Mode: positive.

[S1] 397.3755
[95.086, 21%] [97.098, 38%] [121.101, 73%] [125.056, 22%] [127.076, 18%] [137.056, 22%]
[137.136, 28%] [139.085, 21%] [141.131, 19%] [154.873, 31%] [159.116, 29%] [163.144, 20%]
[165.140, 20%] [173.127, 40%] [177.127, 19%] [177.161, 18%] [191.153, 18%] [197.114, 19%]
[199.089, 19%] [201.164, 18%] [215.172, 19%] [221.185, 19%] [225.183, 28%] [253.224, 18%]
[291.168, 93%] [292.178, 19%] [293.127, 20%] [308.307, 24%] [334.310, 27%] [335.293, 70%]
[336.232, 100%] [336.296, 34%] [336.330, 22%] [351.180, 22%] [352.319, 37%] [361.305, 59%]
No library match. Formula: undetermined. Precursor loses C2H7N to 352.319. Low-mass fragments fit 165.140 C10H17N2+. Retention 736 s.

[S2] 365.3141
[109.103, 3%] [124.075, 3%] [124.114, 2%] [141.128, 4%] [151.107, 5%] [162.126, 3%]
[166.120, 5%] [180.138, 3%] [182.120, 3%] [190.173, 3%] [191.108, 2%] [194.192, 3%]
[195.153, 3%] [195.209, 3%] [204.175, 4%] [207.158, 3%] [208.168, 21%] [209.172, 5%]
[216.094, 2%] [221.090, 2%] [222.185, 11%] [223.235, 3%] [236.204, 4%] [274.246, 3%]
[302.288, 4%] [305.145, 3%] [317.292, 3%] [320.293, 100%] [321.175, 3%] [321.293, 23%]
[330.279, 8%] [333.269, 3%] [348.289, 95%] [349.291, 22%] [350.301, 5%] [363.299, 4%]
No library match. Tentative formulas, best first: C22H41N2O2+ 0.84. The first would be C22H40N2O2 as [M+H]+. Assuming C22H41N2O2+: assigned ions: 348.289 C22H38NO2+, 330.279 C22H36NO+, 321.293 C20H37N2O+, 320.293 C21H38NO+, 222.185 C14H24NO+, 208.168 C13H22NO+, 204.175 C14H22N+. Precursor loses NH3 to 348.289, CH3NO to 320.293. Retention 730 s.

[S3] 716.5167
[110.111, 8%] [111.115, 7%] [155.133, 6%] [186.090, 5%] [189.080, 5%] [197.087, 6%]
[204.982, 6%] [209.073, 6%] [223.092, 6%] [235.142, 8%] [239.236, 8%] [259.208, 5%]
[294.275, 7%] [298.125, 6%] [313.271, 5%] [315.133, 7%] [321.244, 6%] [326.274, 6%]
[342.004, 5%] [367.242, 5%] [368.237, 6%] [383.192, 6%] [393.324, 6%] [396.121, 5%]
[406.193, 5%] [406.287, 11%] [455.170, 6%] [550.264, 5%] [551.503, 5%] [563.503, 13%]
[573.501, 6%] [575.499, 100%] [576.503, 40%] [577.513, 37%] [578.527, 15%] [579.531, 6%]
Tentative composition C39H75NO8P+. Class: Glycerophospholipids. Retention 658 s.
Peaks:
111.115 = C8H15+
239.236 = C16H31O+
259.208 = C18H27O+
313.271 = C19H37O3+
321.244 = C20H33O3+
551.503 = C35H67O4+ (C4H8NO4P lost)
563.503 = C36H67O4+ (C3H8NO4P lost)
573.501 = C34H70O4P+ (C5H5NO4 lost)

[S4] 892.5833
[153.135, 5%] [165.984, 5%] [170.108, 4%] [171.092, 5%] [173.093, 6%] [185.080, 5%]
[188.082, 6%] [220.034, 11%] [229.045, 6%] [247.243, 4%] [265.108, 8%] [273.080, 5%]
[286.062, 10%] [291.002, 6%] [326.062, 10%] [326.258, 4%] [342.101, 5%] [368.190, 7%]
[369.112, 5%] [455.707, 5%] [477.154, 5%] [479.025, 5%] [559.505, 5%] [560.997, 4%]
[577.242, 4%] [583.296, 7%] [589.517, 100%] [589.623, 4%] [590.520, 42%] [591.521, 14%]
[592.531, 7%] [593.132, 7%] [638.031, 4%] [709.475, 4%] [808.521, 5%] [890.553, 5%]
A weak lead: PI 37:3, C46H83O13P, [M+NH4]+. A better scan would help confirm this. Retention 667 s.
Peaks:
185.080 = C9H13O4+
229.045 = C6H14O7P+
247.243 = C18H31+
265.108 = C14H17O5+
368.190 = C15H30NO9+
589.623 = C41H81O+
592.531 = C37H70NO4+
808.521 = C44H75NO10P+ (C2H12O3 lost)

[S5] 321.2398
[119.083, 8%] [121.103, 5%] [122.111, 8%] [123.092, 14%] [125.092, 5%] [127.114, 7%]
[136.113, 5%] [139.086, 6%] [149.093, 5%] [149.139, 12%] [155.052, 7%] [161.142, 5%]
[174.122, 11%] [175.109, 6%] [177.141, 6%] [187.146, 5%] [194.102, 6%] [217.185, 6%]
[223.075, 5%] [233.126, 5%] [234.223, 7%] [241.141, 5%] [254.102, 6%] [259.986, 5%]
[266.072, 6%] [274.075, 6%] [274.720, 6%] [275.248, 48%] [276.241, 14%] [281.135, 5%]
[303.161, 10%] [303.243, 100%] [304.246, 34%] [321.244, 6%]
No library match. Formula: undetermined. Low-mass fragments fit 149.139 C5H17N4O+, 136.113 C9H14N+, 121.103 C9H13+. Retention 670 s.

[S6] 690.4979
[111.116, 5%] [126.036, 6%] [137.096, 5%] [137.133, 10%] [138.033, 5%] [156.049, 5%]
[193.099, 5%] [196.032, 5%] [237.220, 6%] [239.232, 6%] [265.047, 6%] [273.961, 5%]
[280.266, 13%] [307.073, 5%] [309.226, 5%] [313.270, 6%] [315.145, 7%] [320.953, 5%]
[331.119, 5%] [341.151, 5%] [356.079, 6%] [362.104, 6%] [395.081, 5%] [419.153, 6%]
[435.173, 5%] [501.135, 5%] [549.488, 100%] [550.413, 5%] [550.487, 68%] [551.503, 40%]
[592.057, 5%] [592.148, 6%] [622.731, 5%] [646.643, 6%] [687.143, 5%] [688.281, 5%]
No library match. Tentative formulas, best first: C40H68NO8+ 0.10. Retention 651 s.

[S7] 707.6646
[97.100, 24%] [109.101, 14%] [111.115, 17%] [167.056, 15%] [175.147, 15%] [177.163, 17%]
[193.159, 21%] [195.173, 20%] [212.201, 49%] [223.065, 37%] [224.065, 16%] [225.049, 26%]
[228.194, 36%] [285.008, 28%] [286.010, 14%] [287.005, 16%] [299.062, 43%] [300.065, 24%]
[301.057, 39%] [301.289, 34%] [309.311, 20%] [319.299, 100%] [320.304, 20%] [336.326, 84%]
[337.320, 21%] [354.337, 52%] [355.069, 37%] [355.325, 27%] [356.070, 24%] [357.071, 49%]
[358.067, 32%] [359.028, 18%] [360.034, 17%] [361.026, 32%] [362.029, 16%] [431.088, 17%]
The ion at 354.337 would be the monomer if this is a proton-bound dimer. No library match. Formula: undetermined. Low-mass fragments fit 111.115 C8H15+, 97.100 C7H13+. Retention 773 s.

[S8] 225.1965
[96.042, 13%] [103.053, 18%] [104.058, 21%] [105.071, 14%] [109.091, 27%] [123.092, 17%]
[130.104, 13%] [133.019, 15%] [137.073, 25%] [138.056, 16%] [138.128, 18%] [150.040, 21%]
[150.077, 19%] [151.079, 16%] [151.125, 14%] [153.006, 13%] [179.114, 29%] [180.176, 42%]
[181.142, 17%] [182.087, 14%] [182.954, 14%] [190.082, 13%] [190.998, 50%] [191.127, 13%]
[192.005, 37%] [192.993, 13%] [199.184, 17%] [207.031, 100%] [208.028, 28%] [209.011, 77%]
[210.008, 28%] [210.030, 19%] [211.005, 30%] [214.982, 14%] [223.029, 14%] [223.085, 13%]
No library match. Formula: undetermined. Precursor loses CH3NO to 180.176. Low-mass fragments fit 151.125 C9H15N2+, 123.092 C7H11N2+. Retention 617 s.

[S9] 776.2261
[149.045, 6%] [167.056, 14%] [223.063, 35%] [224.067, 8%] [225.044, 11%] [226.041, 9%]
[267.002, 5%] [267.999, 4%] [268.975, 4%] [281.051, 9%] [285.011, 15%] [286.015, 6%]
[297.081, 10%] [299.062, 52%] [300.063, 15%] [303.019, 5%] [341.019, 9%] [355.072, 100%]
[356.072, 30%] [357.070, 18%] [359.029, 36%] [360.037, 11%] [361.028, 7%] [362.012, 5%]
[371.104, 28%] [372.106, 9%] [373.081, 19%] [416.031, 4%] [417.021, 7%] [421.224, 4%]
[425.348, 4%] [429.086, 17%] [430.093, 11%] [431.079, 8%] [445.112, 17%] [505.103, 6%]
Reads as siloxane background ion. Retention 759 s.

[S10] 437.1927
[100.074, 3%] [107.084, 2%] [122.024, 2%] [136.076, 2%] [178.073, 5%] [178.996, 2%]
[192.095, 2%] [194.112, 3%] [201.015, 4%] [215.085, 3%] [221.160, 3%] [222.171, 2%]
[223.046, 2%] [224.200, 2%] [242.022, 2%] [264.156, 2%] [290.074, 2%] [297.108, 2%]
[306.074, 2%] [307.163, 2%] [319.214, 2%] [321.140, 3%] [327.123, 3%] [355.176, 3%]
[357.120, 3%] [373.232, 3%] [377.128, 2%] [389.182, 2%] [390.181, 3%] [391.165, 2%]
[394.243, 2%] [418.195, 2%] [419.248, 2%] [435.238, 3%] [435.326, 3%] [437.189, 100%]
Tentative composition C24H30NaO6+. Another ion of the same compound would help confirm this. Retention 639 s.

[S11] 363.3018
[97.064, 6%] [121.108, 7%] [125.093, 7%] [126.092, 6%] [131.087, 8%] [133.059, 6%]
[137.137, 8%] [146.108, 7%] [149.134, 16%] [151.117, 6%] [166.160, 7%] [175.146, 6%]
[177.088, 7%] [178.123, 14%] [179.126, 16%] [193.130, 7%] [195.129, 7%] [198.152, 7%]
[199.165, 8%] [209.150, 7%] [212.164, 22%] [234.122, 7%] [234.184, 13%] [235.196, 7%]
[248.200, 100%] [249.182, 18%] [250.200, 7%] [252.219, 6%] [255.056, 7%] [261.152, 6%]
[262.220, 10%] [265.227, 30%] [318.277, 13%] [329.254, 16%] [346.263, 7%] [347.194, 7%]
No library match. Tentative formulas, best first: C22H39N2O2+ 0.37. Precursor loses CH3NO to 318.277. Low-mass fragments fit 166.160 C11H20N+, 149.134 C11H17+. Retention 698 s.

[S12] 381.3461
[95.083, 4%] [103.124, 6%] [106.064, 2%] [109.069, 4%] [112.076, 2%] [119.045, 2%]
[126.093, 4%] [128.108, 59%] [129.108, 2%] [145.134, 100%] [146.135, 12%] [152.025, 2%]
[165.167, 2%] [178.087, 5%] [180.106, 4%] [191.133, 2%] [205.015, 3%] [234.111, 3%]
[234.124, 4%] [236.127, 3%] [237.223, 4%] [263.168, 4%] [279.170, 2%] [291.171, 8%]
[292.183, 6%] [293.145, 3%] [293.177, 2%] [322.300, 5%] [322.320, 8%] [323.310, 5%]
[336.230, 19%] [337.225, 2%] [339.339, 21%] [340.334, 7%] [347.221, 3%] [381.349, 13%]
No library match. Tentative formulas, best first: C23H45N2O2+ 0.43. Low-mass fragments fit 103.124 C5H15N2+. Retention 709 s.

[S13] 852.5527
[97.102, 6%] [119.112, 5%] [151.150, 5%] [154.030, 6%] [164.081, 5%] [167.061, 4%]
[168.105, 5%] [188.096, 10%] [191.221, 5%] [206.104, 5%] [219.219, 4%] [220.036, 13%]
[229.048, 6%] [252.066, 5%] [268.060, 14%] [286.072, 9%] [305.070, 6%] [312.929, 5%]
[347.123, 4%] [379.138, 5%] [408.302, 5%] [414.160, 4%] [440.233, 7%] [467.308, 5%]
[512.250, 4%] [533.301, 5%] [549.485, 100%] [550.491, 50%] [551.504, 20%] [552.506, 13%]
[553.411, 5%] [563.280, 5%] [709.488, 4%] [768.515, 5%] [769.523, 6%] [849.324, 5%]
Tentative composition C43H83NO13P+. A better scan would help confirm this. Retention 665 s.
Peaks:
97.102 = C7H13+
151.150 = C11H19+
206.104 = C8H16NO5+
220.036 = C7H11NO5P+
252.066 = C15H10NO3+
512.250 = C18H43NO13P+
551.504 = C35H67O4+
553.411 = C32H57O7+
563.280 = C23H48O13P+
768.515 = C42H75NO9P+ (CH8O4 lost)
769.523 = C39H78O12P+ (C4H5NO lost)

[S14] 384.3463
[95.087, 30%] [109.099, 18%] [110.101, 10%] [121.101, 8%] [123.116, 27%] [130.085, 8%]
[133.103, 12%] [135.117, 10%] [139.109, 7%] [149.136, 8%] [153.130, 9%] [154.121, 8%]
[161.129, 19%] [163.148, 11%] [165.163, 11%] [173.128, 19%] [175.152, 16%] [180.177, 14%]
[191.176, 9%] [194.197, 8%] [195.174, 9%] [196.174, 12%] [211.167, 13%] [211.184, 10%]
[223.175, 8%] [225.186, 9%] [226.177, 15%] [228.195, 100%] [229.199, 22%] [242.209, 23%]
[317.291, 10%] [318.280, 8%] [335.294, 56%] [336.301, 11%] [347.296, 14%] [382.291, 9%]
Tentative composition C23H46NO3+. Retention 724 s.
Peaks:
95.087 = C7H11+
121.101 = C9H13+
123.116 = C9H15+
130.085 = C6H12NO2+
133.103 = C10H13+
135.117 = C10H15+
154.121 = C9H16NO+
163.148 = C12H19+
165.163 = C12H21+
180.177 = C12H22N+
195.174 = C13H23O+ (C10H23NO2 lost)
211.167 = C13H23O2+ (C10H23NO lost)
225.186 = C14H25O2+ (C9H21NO lost)
226.177 = C13H24NO2+ (C10H22O lost)
228.195 = C13H26NO2+ (C10H20O lost)
242.209 = C14H28NO2+ (C9H18O lost)
318.280 = C21H36NO+ (C2H10O2 lost)
335.294 = C22H39O2+ (CH7NO lost)

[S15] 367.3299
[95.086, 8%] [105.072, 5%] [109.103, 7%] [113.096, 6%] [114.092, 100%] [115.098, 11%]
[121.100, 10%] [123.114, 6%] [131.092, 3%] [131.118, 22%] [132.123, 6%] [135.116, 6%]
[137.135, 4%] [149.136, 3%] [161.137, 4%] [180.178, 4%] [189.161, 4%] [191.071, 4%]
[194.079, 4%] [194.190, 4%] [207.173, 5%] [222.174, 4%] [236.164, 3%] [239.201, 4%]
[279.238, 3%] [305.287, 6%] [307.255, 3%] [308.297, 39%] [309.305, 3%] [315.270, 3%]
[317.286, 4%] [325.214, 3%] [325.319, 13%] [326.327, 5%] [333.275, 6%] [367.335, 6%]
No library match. Tentative formulas, best first: C22H43N2O2+ 0.25. Precursor loses C2H2O to 325.319. Low-mass fragments fit 109.103 C8H13+. Retention 702 s.

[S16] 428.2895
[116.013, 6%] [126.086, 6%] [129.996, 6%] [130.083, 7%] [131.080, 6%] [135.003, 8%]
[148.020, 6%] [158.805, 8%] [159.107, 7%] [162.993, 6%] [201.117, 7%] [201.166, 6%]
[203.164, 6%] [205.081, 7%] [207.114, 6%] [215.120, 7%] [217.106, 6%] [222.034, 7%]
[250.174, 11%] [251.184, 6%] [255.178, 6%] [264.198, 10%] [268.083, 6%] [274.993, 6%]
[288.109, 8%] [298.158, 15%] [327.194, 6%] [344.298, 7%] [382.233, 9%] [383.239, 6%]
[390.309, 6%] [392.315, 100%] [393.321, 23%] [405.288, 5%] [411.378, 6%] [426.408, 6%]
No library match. Formula: undetermined. Precursor loses HCl to 392.315. Retention 698 s.

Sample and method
Species named by the depositors: Colostethus panamansis
Mass spectrometer: maXis
Study design: Bacterial isolates cultured from the skin of Panamanian rocket frogs were extracted and profiled by LC-MS/MS to map metabolites onto a 3D frog model. Isolates come from dorsal and ventral body regions of four frogs. Controls include an R2A medium blank and pure compounds.
Medium: R2A broth
Setting: ventral skin
Extract: ethyl acetate
Project: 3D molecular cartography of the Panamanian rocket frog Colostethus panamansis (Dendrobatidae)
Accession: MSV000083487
